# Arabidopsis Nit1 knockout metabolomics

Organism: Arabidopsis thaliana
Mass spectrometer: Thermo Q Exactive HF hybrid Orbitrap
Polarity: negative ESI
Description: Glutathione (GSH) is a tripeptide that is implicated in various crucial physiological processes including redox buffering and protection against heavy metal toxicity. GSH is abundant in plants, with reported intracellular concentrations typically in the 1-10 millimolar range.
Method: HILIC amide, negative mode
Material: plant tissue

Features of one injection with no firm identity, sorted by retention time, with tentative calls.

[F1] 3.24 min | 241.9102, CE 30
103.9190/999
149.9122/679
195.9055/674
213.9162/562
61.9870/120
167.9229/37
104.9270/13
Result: Reads as inorganic or metal-containing ion. The spectrum may be mixed.

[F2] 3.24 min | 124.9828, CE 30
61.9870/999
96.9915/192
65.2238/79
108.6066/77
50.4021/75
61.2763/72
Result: Reads as inorganic or metal-containing ion. This scan alone may not settle the call.

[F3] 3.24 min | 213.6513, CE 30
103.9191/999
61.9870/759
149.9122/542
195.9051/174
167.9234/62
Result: Reads as inorganic or metal-containing ion. The spectrum may be mixed.
